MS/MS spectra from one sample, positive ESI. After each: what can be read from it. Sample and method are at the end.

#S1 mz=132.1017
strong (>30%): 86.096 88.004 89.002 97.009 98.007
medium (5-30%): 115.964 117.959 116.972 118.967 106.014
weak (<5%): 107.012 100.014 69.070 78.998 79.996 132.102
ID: Tentatively Leucine, CC(C)CC(N)C(=O)O or a related isomer (C6H13NO2, [M+H]+). Much of the strong signal is not assigned to this ion. Observed at 6.5 min.

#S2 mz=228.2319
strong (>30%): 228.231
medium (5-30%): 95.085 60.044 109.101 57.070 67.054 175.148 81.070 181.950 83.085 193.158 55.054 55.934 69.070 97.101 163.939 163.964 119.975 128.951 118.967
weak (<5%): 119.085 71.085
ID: Ion C14H30NO+, likely [M+H]+ of C14H29NO; structure open. Confidence 0.82. Observed at 6.5 min.
Candidates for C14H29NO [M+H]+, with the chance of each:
N-dodecylacetamide, CCCCCCCCCCCCNC(C)=O 0.48
other 0.52
Peaks:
55.054: C4H7+
57.070: C4H9+
60.044: C2H6NO+
67.054: C5H7+
69.070: C5H9+
71.085: C5H11+
81.070: C6H9+
83.085: C6H11+
95.085: C7H11+
97.101: C7H13+
109.101: C8H13+
228.231: precursor

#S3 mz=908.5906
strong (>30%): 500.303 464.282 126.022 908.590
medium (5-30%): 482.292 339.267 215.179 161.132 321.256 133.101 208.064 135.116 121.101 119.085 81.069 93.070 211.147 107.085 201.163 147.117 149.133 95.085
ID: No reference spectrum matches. Formula: undetermined. Small ions: 161.132 C12H17+, 147.117 C11H15+, 135.116 C10H15+, 133.101 C10H13+, 121.101 C9H13+, 119.085 C9H11+, 107.085 C8H11+, 95.085 C7H11+, 93.070 C7H9+, 81.069 C6H9+. Observed at 6.1 min.

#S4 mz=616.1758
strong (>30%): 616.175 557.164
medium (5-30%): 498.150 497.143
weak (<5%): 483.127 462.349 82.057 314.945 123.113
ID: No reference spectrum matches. Formula candidates: C28H30N3O13+, score 0.11. Observed at 6.3 min.

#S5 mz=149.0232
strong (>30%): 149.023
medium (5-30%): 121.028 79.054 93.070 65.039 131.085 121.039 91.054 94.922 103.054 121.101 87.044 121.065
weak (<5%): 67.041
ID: Ion formula C8H5O3+; adduct and structure open. Observed at 6.4 min.

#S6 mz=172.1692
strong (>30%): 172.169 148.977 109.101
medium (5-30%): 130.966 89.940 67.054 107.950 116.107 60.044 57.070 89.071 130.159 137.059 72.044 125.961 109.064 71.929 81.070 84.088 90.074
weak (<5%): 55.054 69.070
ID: Ion C10H22NO+, likely [M+H]+ of C10H21NO; structure open. Observed at 6.1 min.

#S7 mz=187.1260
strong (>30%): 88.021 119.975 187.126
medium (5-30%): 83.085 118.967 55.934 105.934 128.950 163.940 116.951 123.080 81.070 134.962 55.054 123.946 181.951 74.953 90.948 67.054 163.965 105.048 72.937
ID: Tentatively 3-cyclohexyl-1,1-dimethylthiourea, CN(C)C(=S)NC1CCCCC1 (C9H18N2S, [M+H]+). Observed at 6.3 min.

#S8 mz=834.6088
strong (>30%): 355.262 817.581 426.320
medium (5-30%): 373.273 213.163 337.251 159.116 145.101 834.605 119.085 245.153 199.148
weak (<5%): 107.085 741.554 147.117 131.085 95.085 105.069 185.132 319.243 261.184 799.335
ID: Tentatively cholic acid, CC(CCC(=O)O)C1CCC2C3C(O)CC4CC(O)CCC4(C)C3CC(O)C12C (C24H40O5, [2M+NH4]+). Another ion of the same compound would help confirm this. Confidence 0.52. Observed at 6.2 min.
Peaks:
107.085: C8H11+
119.085: C9H11+
145.101: C11H13+
147.117: C11H15+
159.116: C12H15+
199.148: C15H19+
213.163: C16H21+
245.153: C16H21O2+
337.251: C24H33O+
355.262: C24H35O2+
373.273: C24H37O3+
426.320: C24H44NO5+
817.581: C48H81O10+ loss of NH3
834.605: precursor

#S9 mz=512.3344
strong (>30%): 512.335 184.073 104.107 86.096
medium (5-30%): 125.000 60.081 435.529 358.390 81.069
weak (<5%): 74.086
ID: A weak lead: LPC 16:0;O, C24H50NO8P, [M+H]+. Confidence 0.97. Observed at 6.4 min.
Peaks:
60.081: C3H10N+
81.069: C6H9+
86.096: C5H12N+
104.107: C5H14NO+
125.000: C2H6O4P+
184.073: C5H15NO4P+
512.335: precursor

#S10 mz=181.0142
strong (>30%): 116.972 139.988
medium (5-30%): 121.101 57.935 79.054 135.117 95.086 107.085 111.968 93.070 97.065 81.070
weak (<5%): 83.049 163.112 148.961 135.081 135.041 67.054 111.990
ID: Reads as inorganic or metal-containing ion. Confidence 0.80. Observed at 6.4 min.

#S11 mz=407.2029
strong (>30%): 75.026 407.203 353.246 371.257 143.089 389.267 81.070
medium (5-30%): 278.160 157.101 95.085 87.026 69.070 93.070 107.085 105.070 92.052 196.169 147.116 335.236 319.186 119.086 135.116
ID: Ion formula probably C18H35N2O4S2+. The call may need more than this one scan. Confidence 0.53. Observed at 6.1 min.
Peaks:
69.070: C5H9+
75.026: C3H7S+
81.070: C6H9+
87.026: C4H7S+
92.052: C3H10NS+
93.070: C7H9+
95.085: C7H11+
105.070: C8H9+
107.085: C8H11+
119.086: C9H11+
135.116: C10H15+
143.089: C8H15S+
147.116: C11H15+
157.101: C12H13+
196.169: C12H22NO+
278.160: C13H28NOS2+
319.186: C15H31N2OS2+ loss of C3H4O3
335.236: C16H35N2O3S+ loss of C2OS
407.203: precursor

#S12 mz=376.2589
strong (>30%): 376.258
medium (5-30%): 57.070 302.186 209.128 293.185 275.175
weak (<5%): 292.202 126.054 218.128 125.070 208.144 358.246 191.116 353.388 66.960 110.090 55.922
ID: [M+H]+ of C21H33N3O3, probably CC(C)(C)C(=O)Nc1cc(NC(=O)C(C)(C)C)cc(NC(=O)C(C)(C)C)c1. Confidence 0.75. Observed at 6.4 min.
Candidates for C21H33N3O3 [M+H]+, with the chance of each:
CC(C)(C)C(=O)Nc1cc(NC(=O)C(C)(C)C)cc(NC(=O)C(C)(C)C)c1 0.75
other 0.25
Peaks:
57.070: C4H9+ (*C(C)(C)C)
125.070: C6H9N2O+
126.054: C6H8NO2+
208.144: C11H18N3O+
209.128: C11H17N2O2+
218.128: C12H16N3O+
275.175: C16H23N2O2+ (*c1cc(NC(=O)C(C)(C)C)cc(NC(=O)C(C)(C)C)c1)
292.202: C16H26N3O2+ (*Nc1cc(NC(=O)C(C)(C)C)cc(NC(=O)C(C)(C)C)c1)
293.185: C16H25N2O3+ loss of C5H9N
302.186: C17H24N3O2+ loss of C4H10O
376.258: precursor

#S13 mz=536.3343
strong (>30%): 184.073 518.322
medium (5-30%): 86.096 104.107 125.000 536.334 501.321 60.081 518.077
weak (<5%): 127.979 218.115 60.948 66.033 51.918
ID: A weak lead: LPC 18:2;O, C26H50NO8P, [M+H]+. Confidence 0.92. Observed at 6.2 min.
Peaks:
60.081: C3H10N+
86.096: C5H12N+
104.107: C5H14NO+
125.000: C2H6O4P+
184.073: C5H15NO4P+
518.322: C26H49NO7P+ loss of H2O
536.334: precursor

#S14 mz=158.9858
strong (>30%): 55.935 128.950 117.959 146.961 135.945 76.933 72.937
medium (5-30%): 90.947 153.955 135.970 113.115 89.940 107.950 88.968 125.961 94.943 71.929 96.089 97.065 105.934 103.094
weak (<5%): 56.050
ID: Reads as inorganic or metal-containing ion. Confidence 0.80. Observed at 6.2 min.

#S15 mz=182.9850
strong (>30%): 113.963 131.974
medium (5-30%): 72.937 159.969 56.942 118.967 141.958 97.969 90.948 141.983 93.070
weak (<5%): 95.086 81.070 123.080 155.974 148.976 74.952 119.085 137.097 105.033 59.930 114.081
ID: Reads as inorganic or metal-containing ion. Confidence 0.80. Observed at 6.4 min.

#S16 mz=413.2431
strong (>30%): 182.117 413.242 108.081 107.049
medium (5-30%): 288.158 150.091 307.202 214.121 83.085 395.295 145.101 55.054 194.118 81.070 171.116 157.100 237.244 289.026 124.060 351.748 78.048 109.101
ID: Ion C24H33N2O4+, likely [M+H]+ of C24H32N2O4; structure open. Confidence 0.80. Observed at 6.3 min.
Peaks:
55.054: C4H7+
81.070: C6H9+
83.085: C6H11+
107.049: C7H7O+
108.081: C7H10N+
109.101: C8H13+
124.060: C3H10NO4+
145.101: C11H13+
150.091: C9H12NO+
157.100: C12H13+
171.116: C13H15+
182.117: C10H16NO2+
194.118: C11H16NO2+
214.121: C14H16NO+
288.158: C17H22NO3+
307.202: C17H27N2O3+
413.242: precursor

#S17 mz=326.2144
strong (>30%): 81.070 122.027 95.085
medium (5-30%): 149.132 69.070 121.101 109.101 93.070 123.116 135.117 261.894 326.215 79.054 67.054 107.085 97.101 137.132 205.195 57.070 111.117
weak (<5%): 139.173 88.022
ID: [M+H]+ of C18H31NO2S, probably S-farnesylcysteine, CC(C)=CCCC(C)=CCCC(C)=CCSCC(N)C(=O)O. Confidence 0.70. Observed at 6.4 min.
Candidates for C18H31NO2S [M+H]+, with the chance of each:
S-farnesylcysteine, CC(C)=CCCC(C)=CCCC(C)=CCSCC(N)C(=O)O 0.70
CC(C)=CCCC(C)=CCCC(C)=CCNC(CS)C(=O)O 0.08
other 0.22
Peaks:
57.070: C4H9+ (*C=C(C)C)
67.054: C5H7+
69.070: C5H9+ (*CC=C(C)C)
79.054: C6H7+
81.070: C6H9+
93.070: C7H9+
95.085: C7H11+
97.101: C7H13+
107.085: C8H11+
109.101: C8H13+
111.117: C8H15+
121.101: C9H13+
122.027: C3H8NO2S+
123.116: C9H15+ (*C=C(C)CCC=C(C)C)
135.117: C10H15+
137.132: C10H17+ (*CC=C(C)CCC=C(C)C)
149.132: C11H17+
205.195: C15H25+ (*CC=C(C)CCC=C(C)CCC=C(C)C)
326.215: precursor

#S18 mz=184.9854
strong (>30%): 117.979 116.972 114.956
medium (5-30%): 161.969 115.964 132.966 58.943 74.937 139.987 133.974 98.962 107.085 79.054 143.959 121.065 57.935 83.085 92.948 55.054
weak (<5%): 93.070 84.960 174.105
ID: Reads as inorganic or metal-containing ion. Confidence 0.80. Observed at 6.4 min.

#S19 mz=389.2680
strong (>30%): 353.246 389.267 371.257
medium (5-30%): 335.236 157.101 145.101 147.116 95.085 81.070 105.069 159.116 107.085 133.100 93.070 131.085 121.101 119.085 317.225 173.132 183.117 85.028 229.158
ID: Likely CC(CCC(=O)O)C1CCC2C3C(O)C(O)C4CC(O)CCC4(C)C3CC(O)C12C or a close isomer (C24H40O6, [M+H-2H2O]+). Class: Steroids and steroid derivatives. Confidence 0.82. Observed at 6.3 min.
Candidates, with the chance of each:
3beta,7alpha,12alpha-Trihydroxychol-5-en-24-oic Acid, CC(CCC(=O)O)C1CCC2C3C(O)C=C4CC(O)CCC4(C)C3CC(O)C12C as [M+H-H2O]+ 0.11
CC(CCC(=O)O)C1CCC2C3C(O)C(O)C4CC(O)CCC4(C)C3CC(O)C12C as [M+H-2H2O]+ 0.05
CC(CCC(=O)O)C1CCC2C3C(=O)C(O)C4CC(O)CCC4(C)C3CCC12C as [M+H-H2O]+ 0.04
other 0.80
Peaks:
81.070: C6H9+
85.028: C4H5O2+
93.070: C7H9+
95.085: C7H11+
105.069: C8H9+
107.085: C8H11+
119.085: C9H11+
121.101: C9H13+
131.085: C10H11+
133.100: C10H13+
145.101: C11H13+
147.116: C11H15+
157.101: C12H13+
159.116: C12H15+
173.132: C13H17+
183.117: C14H15+
229.158: C16H21O+
317.225: C24H29+ loss of H8O4
335.236: C24H31O+ loss of 3 H2O
353.246: C24H33O2+ loss of 2 H2O
371.257: C24H35O3+ loss of H2O
389.267: precursor

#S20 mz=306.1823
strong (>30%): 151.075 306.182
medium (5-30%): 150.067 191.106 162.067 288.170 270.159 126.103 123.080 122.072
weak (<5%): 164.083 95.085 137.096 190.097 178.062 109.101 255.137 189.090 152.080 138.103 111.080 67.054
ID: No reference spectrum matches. Formula candidates: C14H29NO4P+, score 0.09. Mass differences fit H2O to 288.170. Small ions: 123.080 C8H11O+. Observed at 6.3 min.

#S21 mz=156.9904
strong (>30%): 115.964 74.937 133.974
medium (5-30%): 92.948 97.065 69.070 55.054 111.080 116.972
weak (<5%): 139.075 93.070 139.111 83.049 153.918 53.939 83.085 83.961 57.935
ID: Reads as inorganic or metal-containing ion. Confidence 0.80. Observed at 6.4 min.

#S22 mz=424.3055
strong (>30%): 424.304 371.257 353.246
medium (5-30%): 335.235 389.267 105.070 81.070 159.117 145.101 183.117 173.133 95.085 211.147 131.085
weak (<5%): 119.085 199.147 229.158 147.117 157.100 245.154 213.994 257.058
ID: Tentatively 3-Dehydrocholic acid, CC(CCC(=O)O)C1CCC2C3C(O)CC4CC(=O)CCC4(C)C3CC(O)C12C (C24H38O5, [M+NH4]+). Confidence 0.52. Observed at 6.1 min.
Candidates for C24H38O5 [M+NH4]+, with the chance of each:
3-Dehydrocholic acid, CC(CCC(=O)O)C1CCC2C3C(O)CC4CC(=O)CCC4(C)C3CC(O)C12C 0.52
6alpha,7alpha-Dihydroxy-3-oxo-5beta-cholan-24-oic Acid, CC(CCC(=O)O)C1CCC2C3C(O)C(O)C4CC(=O)CCC4(C)C3CCC12C 0.06
6beta,12alpha-Dihydroxy-3-oxo-5beta-cholan-24-oic Acid, CC(CCC(=O)O)C1CCC2C3CC(O)C4CC(=O)CCC4(C)C3CC(O)C12C 0.05
CC(CCC(=O)O)C1CCC2C3CCC4CC(O)CC(=O)C4(C)C3CC(O)C12C 0.05
other 0.32
Peaks:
81.070: C6H9+
95.085: C7H11+
105.070: C8H9+
119.085: C9H11+
131.085: C10H11+
145.101: C11H13+
147.117: C11H15+
157.100: C12H13+
159.117: C12H15+
183.117: C14H15+
199.147: C15H19+
211.147: C16H19+
229.158: C16H21O+
335.235: C24H31O+ loss of H11NO4
353.246: C24H33O2+ loss of H9NO3
371.257: C24H35O3+ loss of 2 H2O + NH3
389.267: C24H37O4+ loss of H2O + NH3
424.304: precursor

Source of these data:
Organism: Mus musculus
MS platform: Q Exactive
Dataset: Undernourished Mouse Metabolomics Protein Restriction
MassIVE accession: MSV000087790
